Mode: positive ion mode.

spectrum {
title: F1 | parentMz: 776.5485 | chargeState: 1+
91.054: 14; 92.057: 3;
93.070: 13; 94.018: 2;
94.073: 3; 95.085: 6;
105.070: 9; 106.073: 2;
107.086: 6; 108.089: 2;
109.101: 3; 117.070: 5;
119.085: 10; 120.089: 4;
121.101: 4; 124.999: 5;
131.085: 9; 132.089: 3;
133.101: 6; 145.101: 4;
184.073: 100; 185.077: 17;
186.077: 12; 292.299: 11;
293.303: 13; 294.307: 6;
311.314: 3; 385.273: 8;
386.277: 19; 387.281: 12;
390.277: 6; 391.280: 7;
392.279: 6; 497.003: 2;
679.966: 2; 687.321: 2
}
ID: Small ions: 133.101 C10H13+, 131.085 C10H11+, 119.085 C9H11+, 117.070 C9H9+, 107.086 C8H11+, 105.070 C8H9+, 95.085 C7H11+, 93.070 C7H9+, 91.054 C7H7+. Elutes at 55.1 min.

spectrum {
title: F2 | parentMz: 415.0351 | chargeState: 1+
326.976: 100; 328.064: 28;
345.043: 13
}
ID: Likely inorganic or metal-containing ion. A better scan would help confirm this. Confidence 0.78. Elutes at 55.6 min.

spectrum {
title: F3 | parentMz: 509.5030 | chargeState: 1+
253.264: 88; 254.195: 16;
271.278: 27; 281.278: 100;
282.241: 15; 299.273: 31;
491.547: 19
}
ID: Composition C32H65N2O2+; not identified further. A better scan would help confirm this. Much of the strong signal is not assigned to this ion. Elutes at 54.3 min.

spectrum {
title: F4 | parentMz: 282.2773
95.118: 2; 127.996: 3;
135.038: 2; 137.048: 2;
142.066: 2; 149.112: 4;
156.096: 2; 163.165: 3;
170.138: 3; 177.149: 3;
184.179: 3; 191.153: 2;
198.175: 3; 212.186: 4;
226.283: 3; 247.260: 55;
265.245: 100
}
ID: Tentative composition C18H36NO+. Much of the strong signal is not assigned to this ion. Elutes at 55.5 min.

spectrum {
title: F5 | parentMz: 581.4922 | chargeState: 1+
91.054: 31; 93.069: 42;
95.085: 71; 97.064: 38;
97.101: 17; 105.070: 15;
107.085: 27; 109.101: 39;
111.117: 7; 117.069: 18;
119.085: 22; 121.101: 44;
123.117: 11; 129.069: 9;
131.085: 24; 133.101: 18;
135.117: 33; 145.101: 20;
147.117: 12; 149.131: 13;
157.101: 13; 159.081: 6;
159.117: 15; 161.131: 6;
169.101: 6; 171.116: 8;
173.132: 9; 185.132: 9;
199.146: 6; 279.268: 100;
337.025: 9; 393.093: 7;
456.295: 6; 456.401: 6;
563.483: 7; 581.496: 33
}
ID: Tentative composition C39H65O3+. Elutes at 53.5 min.
Annotated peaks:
91.054 C7H7+
93.069 C7H9+
95.085 C7H11+
97.064 C6H9O+
97.101 C7H13+
105.070 C8H9+
107.085 C8H11+
109.101 C8H13+
111.117 C8H15+
117.069 C9H9+
119.085 C9H11+
121.101 C9H13+
123.117 C9H15+
131.085 C10H11+
133.101 C10H13+
135.117 C10H15+
145.101 C11H13+
147.117 C11H15+
149.131 C11H17+
157.101 C12H13+
159.081 C11H11O+
159.117 C12H15+
169.101 C13H13+
171.116 C13H15+
173.132 C13H17+
185.132 C14H17+
279.268 C19H35O+
563.483 C39H63O2+
581.496 C39H65O3+ precursor

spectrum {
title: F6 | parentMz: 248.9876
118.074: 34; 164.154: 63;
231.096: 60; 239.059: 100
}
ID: Likely inorganic or metal-containing ion. A better scan would help confirm this. Confidence 0.78. Elutes at 55.6 min.

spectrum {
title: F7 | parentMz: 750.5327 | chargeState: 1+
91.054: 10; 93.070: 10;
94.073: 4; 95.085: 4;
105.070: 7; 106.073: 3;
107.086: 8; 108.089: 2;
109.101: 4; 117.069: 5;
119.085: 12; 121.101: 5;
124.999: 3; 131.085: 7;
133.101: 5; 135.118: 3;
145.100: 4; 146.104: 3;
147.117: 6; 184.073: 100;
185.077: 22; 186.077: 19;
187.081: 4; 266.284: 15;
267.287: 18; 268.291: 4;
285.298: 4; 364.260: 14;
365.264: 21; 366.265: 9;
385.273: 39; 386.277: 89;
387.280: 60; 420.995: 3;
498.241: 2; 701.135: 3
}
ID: Small ions: 147.117 C11H15+, 131.085 C10H11+, 121.101 C9H13+, 119.085 C9H11+, 107.086 C8H11+, 105.070 C8H9+, 93.070 C7H9+, 91.054 C7H7+. Elutes at 54.7 min.

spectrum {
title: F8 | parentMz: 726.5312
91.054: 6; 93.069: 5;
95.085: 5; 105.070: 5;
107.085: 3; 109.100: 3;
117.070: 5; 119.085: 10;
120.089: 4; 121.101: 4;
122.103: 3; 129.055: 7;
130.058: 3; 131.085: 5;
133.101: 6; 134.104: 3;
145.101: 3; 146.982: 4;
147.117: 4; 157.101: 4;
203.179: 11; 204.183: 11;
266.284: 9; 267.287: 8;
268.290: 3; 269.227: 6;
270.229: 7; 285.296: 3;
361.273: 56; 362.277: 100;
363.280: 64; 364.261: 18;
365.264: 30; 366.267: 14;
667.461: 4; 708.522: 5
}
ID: Tentative composition C41H75NO7P+. The selected precursor is its M+2 isotope peak. Confidence 0.54. Elutes at 55.5 min.

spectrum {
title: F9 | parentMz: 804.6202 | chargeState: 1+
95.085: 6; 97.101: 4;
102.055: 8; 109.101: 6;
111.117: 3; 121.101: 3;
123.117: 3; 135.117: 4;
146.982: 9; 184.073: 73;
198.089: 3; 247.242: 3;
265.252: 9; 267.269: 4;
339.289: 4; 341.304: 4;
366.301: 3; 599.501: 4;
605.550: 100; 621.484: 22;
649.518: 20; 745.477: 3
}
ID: Small ions: 109.101 C8H13+, 102.055 C4H8NO2+, 95.085 C7H11+. Elutes at 54.2 min.

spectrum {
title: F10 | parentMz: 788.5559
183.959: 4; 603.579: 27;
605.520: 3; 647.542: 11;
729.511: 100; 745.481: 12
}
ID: Tentative composition C44H80NNaO7P+. A better scan would help confirm this. Elutes at 55.1 min.

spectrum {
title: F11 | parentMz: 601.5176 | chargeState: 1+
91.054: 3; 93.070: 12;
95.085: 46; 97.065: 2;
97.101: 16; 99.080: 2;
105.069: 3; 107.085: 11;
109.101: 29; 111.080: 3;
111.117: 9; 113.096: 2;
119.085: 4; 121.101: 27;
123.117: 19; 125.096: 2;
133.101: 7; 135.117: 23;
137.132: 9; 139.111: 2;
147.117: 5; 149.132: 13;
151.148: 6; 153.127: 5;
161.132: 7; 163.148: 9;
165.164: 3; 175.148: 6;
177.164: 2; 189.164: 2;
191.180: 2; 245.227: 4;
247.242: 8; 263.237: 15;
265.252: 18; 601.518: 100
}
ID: C39H69O4+; most likely C39H70O5 as [M+H-H2O]+. No structure assigned. Confidence 0.84. Elutes at 54.4 min.
Annotated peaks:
91.054 C7H7+
93.070 C7H9+
95.085 C7H11+
97.101 C7H13+
105.069 C8H9+
107.085 C8H11+
109.101 C8H13+
111.080 C7H11O+
111.117 C8H15+
113.096 C7H13O+
119.085 C9H11+
121.101 C9H13+
123.117 C9H15+
133.101 C10H13+
135.117 C10H15+
137.132 C10H17+
147.117 C11H15+
149.132 C11H17+
151.148 C11H19+
153.127 C10H17O+
161.132 C12H17+
163.148 C12H19+
165.164 C12H21+
175.148 C13H19+
177.164 C13H21+
189.164 C14H21+
191.180 C14H23+
245.227 C18H29+
247.242 C18H31+
263.237 C18H31O+
265.252 C18H33O+
601.518 C39H69O4+ precursor

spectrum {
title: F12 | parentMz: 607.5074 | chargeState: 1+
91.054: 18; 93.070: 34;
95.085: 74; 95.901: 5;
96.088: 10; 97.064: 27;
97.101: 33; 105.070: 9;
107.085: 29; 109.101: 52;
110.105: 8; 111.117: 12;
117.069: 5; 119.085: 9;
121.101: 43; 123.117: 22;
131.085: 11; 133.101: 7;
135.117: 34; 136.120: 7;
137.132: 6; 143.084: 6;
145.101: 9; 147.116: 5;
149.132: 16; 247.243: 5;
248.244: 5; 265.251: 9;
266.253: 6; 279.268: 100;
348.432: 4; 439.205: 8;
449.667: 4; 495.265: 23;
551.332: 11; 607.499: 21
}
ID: Tentative composition C41H67O3+. Elutes at 54.8 min.
Annotated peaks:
91.054 C7H7+
93.070 C7H9+
95.085 C7H11+
97.064 C6H9O+
97.101 C7H13+
105.070 C8H9+
107.085 C8H11+
109.101 C8H13+
111.117 C8H15+
117.069 C9H9+
119.085 C9H11+
121.101 C9H13+
123.117 C9H15+
131.085 C10H11+
133.101 C10H13+
135.117 C10H15+
137.132 C10H17+
145.101 C11H13+
147.116 C11H15+
149.132 C11H17+
279.268 C19H35O+

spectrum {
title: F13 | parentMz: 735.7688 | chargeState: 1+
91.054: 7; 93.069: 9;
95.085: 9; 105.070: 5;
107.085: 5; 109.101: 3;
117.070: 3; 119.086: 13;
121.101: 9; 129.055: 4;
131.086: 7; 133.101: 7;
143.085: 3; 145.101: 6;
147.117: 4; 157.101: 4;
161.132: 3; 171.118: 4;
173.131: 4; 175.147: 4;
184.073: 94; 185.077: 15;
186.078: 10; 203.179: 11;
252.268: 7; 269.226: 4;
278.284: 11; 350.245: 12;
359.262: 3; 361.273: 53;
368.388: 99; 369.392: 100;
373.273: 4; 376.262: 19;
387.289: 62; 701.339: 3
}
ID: Possibly a dimer of the ion at 368.388. Small ions: 145.101 C11H13+, 133.101 C10H13+, 131.086 C10H11+, 121.101 C9H13+, 119.086 C9H11+, 95.085 C7H11+, 93.069 C7H9+, 91.054 C7H7+. Elutes at 54.4 min.

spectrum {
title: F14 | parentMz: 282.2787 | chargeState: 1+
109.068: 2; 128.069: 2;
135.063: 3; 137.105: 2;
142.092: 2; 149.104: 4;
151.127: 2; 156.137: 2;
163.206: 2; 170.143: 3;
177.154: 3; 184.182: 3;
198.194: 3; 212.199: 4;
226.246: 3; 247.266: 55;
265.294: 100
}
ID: Tentative composition C18H36NO+. Much of the strong signal is not assigned to this ion. Elutes at 54.3 min.

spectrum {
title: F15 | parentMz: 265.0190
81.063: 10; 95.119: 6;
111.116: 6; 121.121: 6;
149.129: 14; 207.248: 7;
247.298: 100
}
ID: Likely inorganic or metal-containing ion. A better scan would help confirm this. Confidence 0.78. Elutes at 55.6 min.

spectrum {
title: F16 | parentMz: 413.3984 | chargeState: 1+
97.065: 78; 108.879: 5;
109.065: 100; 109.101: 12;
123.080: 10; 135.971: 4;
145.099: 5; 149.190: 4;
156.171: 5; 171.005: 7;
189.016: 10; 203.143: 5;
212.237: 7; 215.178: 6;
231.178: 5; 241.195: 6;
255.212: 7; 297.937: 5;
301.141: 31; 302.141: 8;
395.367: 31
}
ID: Tentative composition C26H53O3+. This ion alone may not settle the call. Confidence 0.70. Elutes at 54.7 min.
Annotated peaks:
97.065 C6H9O+
109.065 C7H9O+
109.101 C8H13+
123.080 C8H11O+

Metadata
Organism: Homo sapiens
Mass spectrometer: LTQ Orbitrap Velos
Treatment: mock infection
Material: Calu-3 2B4 cells
Time: 18 hours
Method: lipidomics, positive mode
Title: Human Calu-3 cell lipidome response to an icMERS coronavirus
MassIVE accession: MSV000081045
